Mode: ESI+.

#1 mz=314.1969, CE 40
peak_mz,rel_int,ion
60.0808,76,C3H10N+
67.0545,409,C5H7+
84.9599,59,
85.0288,172,C4H5O2+
86.0602,55,C4H8NO+
91.0543,57,C7H7+
93.0701,77,C7H9+
105.0700,58,C8H9+
111.0808,999,C7H11O+
144.1021,69,C7H14NO2+ loss of C9H14O3
146.0602,105,C9H8NO+ loss of C7H20O4
153.0913,91,C9H13O2+ loss of C7H15NO3
171.0104,75,
184.9898,113,
185.0257,52,
200.8944,168,
203.0009,54,
206.0491,63,
213.0437,69,
218.9055,230,
253.0531,85,
255.1134,69,
Result: Ion C16H28NO5+, likely [M+H]+ of C16H27NO5; structure open. Confidence 0.72.

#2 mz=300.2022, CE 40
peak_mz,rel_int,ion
56.9649,54,
85.0288,102,C4H5O2+
89.0600,999,C4H9O2+
97.0651,88,C6H9O+
133.0862,155,C6H13O3+ loss of C6H17NO4
203.0956,42,
238.0838,68,
240.0912,41,
256.0944,131,
258.1018,82,
Result: Tentatively Hexaethylene glycol, OCCOCCOCCOCCOCCOCCO (C12H26O7, [M+NH4]+). This scan alone may not settle the call. Confidence 0.58.
Possible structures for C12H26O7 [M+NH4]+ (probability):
Hexaethylene glycol, OCCOCCOCCOCCOCCOCCO 0.58
other 0.42

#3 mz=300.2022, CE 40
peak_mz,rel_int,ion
55.0181,88,C3H3O+
56.9649,40,
60.0809,45,
85.0288,73,C4H5O2+
89.0601,999,C4H9O2+ from *CCOCCO
97.0652,113,C6H9O+
125.1077,69,
133.0863,187,C6H13O3+ from *CCOCCOCCO
138.0914,54,
181.0973,47,
205.0753,51,
Result: Likely Hexaethylene glycol, OCCOCCOCCOCCOCCOCCO (C12H26O7, [M+NH4]+). Confidence 0.82.
Possible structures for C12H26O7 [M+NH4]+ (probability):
Hexaethylene glycol, OCCOCCOCCOCCOCCOCCO 0.82
other 0.18

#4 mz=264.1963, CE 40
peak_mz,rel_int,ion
56.9649,85,
58.0654,999,C3H8N+
84.9600,193,
95.0857,42,C7H11+ loss of C9H15NO2
120.0809,44,C8H10N+ loss of C8H16O2
241.0747,48,
Result: Tentatively Tramadol, COc1cccc(C2(O)CCCCC2CN(C)C)c1 or a related isomer (C16H25NO2, [M+H]+). Confidence 0.59.
Possible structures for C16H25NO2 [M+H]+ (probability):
Tramadol, COc1cccc(C2(O)CCCCC2CN(C)C)c1 0.32
Desvenlafaxine, CN(C)CC(c1ccc(O)cc1)C1(O)CCCCC1 0.12
CC1CCCC(CN(C)C)C1(O)c1cccc(O)c1 0.04
other 0.52

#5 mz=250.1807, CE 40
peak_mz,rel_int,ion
56.9649,50,
58.0654,999,C3H8N+ loss of C12H16O2
84.9598,48,
Result: Tentatively N,O-Desmethyltramadol, CN(C)CC1CCCCC1(O)c1cccc(O)c1 (C15H23NO2, [M+H]+). Confidence 0.69.
Possible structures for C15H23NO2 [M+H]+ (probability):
N,O-Desmethyltramadol, CN(C)CC1CCCCC1(O)c1cccc(O)c1 0.69
other 0.31

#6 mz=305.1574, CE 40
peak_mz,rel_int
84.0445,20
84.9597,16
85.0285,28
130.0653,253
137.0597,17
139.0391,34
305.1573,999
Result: Composition C12H26NaO7+; not identified further. Another ion of the same compound would help confirm this.

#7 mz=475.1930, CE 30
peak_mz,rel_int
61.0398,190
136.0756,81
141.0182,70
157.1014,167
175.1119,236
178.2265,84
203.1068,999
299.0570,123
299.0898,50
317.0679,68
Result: Small ions: 157.1014 C12H13+, 141.0182 C6H5O4+, 136.0756 C8H10NO+.

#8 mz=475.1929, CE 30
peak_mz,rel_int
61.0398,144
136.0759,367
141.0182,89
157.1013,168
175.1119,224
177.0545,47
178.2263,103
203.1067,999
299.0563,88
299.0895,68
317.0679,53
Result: Small ions: 157.1013 C12H13+, 141.0182 C6H5O4+, 136.0759 C8H10NO+. Often a marker: 136.0759 (tyrosine immonium); isomers are possible.

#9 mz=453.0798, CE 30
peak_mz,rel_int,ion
277.0476,999,C15H10NaO4+ loss of C6H8O6
277.1048,47,
277.1417,77,
Result: Ion formula probably C21H18NaO10+. The call may need more than this one scan. Confidence 0.72.

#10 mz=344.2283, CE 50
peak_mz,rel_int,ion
56.9648,77,
67.0543,78,C5H7+
81.0700,112,C6H9+
84.0809,102,
85.0284,194,C4H5O2+
87.0441,65,C4H7O2+
89.0599,999,C4H9O2+
91.0541,79,C7H7+
93.0701,93,C7H9+
95.0491,67,C6H7O+
96.0443,173,
105.0698,72,C8H9+
107.0857,77,C8H11+
120.0805,145,
150.0370,198,
178.0326,278,
190.1586,113,
191.1624,233,
235.0532,64,
247.0266,65,
252.1969,68,
299.0509,65,
Result: Tentatively heptaethylene glycol, OCCOCCOCCOCCOCCOCCOCCO (C14H30O8, [M+NH4]+). Confidence 0.62.
Possible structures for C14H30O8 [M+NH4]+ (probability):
heptaethylene glycol, OCCOCCOCCOCCOCCOCCOCCO 0.62
2-(1,2,12-trihydroperoxydodecan-2-yloxy)ethanol, OCCOC(CCCCCCCCCCOO)(COO)OO 0.04
other 0.34

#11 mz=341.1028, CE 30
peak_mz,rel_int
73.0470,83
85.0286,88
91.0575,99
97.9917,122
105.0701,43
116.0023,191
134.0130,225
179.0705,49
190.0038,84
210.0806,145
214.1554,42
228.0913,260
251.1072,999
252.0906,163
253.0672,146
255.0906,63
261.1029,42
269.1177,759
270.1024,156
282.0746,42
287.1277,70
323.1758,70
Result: Small ions: 85.0286 C4H5O2+.

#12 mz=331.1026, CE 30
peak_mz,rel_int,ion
85.0285,48,C4H5O2+
100.0758,40,
155.0704,999,C8H11O3+ loss of C6H8O6
308.9007,40,
Result: Ion C14H19O9+, likely [M+H]+ of C14H18O9; structure open. This scan alone may not settle the call. Confidence 0.90.

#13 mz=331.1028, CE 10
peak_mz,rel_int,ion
155.0705,999,C8H11O3+ loss of C6H8O6
331.1020,613,C14H19O9+ (precursor)
Result: Ion formula probably C14H19O9+. Confidence 0.67.

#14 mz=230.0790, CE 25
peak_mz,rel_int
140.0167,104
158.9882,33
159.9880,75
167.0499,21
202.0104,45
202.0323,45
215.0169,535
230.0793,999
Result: Composition C11H13NNaO3+; not identified further. Another ion of the same compound would help confirm this.

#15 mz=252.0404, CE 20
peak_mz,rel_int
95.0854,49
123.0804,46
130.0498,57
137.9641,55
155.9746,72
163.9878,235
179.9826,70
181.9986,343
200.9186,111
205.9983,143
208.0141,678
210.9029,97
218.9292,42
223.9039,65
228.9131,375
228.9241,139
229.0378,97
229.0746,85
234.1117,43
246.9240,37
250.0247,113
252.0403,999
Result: Precursor loses C2H6O to 205.9983.

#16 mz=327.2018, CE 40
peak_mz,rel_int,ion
85.0286,67,C4H5O2+
89.0600,999,C4H9O2+
98.9843,49,
133.0862,95,C6H13O3+ loss of C8H18O5
144.9811,134,
162.9915,112,
280.0892,80,
Result: Tentatively heptaethylene glycol, OCCOCCOCCOCCOCCOCCOCCO (C14H30O8, [M+H]+). This scan alone may not settle the call. Confidence 0.66.
Possible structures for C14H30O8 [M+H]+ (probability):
heptaethylene glycol, OCCOCCOCCOCCOCCOCCOCCO 0.66
other 0.34

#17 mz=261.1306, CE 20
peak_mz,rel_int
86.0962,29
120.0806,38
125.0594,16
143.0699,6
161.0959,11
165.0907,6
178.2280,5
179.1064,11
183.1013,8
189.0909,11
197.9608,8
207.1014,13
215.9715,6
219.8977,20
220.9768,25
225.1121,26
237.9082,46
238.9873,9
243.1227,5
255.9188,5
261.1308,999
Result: Small ions: 161.0959 C11H13O+, 120.0806 C8H10N+, 86.0962 C5H12N+. Often a marker: 120.0806 (phenylalanine immonium), 86.0962 (leucine or isoleucine immonium); isomers are possible.

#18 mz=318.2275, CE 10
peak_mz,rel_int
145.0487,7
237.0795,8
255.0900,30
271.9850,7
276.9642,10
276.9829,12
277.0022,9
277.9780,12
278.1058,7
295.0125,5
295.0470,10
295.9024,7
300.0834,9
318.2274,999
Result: Composition C16H32NO5+; not identified further. This scan alone may not settle the call.

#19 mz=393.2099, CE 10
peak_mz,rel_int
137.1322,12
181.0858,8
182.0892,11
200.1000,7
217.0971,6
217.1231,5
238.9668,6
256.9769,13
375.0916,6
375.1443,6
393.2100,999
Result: Ion formula probably C16H34NaO9+. Another ion of the same compound would help confirm this.

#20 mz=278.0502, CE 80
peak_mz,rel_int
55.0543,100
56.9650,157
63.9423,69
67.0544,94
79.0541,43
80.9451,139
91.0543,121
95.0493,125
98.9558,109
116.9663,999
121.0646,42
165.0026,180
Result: Small ions: 95.0493 C6H7O+, 91.0543 C7H7+, 67.0544 C5H7+, 55.0543 C4H7+.

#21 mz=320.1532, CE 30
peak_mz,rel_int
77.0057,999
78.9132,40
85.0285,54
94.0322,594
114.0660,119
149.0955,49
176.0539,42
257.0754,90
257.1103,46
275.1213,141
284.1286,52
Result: Small ions: 114.0660 C4H8N3O+, 85.0285 C4H5O2+. Candidate ion formulas, none certain: C14H26NO5S+ 0.13.

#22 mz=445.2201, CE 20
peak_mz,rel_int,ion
138.0911,10,C8H12NO+
251.1642,6,C15H23O3+ loss of C6H6N6O2
269.1365,7,C10H17N6O3+ loss of C11H12O2
269.1731,9,C11H21N6O2+ loss of C10H8O3
274.1437,27,C16H20NO3+ loss of C5H9N5O2
291.1707,91,C16H23N2O3+ loss of C5H6N4O2
306.1199,36,C13H16N5O4+ loss of C8H13NO
339.0745,7,
377.1400,5,
419.4144,5,
427.2094,51,C21H27N6O4+ loss of H2O
428.1934,52,C21H26N5O5+ loss of NH3
439.8435,8,
445.2198,999,C21H29N6O5+ (precursor)
Result: Ion formula probably C21H29N6O5+. Confidence 0.55.

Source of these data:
Species named by the depositors: Homo sapiens
Title: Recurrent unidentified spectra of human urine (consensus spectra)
